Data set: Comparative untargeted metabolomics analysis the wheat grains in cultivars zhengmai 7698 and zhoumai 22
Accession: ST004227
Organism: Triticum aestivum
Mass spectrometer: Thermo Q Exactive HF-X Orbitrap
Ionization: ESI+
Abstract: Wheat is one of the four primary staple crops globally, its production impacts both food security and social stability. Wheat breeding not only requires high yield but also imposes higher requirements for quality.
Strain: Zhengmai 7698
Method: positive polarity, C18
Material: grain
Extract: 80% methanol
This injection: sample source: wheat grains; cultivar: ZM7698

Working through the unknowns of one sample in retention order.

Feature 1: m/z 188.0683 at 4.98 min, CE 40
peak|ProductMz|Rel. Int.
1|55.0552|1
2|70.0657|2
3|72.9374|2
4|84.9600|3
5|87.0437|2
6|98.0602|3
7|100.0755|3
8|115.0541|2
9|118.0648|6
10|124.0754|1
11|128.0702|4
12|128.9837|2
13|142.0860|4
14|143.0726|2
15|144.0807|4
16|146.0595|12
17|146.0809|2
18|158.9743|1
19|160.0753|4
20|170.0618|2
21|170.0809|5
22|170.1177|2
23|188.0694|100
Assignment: Likely Phenylalanine, NC(Cc1ccccc1)C(=O)O (C9H11NO2, [M+Na]+). Another ion of the same compound would help confirm this.
Peaks: 55.0552 C4H7+ loss of C5H4NNaO2; 70.0657 C4H8N+ loss of C5H3NaO2; 87.0437 C4H7O2+ loss of C5H4NNa; 98.0602 C5H8NO+ loss of C4H3NaO; 100.0755 C5H10NO+ loss of C4HNaO; 115.0541 C9H7+ loss of H4NNaO2; 118.0648 C8H8N+ loss of CH3NaO2; 124.0754 C7H10NO+ loss of C2HNaO; 128.0702 C6H10NO2+ loss of C3HNa; 146.0595 C9H8NO+ loss of H3NaO; 188.0694 C9H11NNaO2+ (precursor)

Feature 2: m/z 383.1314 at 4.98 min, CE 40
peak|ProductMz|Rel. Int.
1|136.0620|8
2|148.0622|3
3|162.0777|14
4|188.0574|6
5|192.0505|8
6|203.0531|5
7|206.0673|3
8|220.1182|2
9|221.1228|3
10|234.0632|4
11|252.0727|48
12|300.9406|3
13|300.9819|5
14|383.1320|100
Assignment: Tentative composition C14H19N6O7+.
Peaks: 136.0620 C5H6N5+; 148.0622 C6H6N5+; 162.0777 C7H8N5+; 188.0574 C8H6N5O+ loss of C6H13NO6; 192.0505 C6H10NO6+ loss of C8H9N5O; 234.0632 C9H8N5O3+ loss of C5H11NO4; 252.0727 C9H10N5O4+ loss of C5H9NO3; 383.1320 C14H19N6O7+ (precursor)

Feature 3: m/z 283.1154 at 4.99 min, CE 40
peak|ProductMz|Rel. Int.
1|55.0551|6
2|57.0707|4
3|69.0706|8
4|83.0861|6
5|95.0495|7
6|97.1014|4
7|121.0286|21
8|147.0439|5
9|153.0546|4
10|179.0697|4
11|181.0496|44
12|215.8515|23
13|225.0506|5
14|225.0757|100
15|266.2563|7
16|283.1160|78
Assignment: Tentative composition C12H20NaO6+. This spectrum alone may not be enough to confirm it. The spectrum may be mixed.
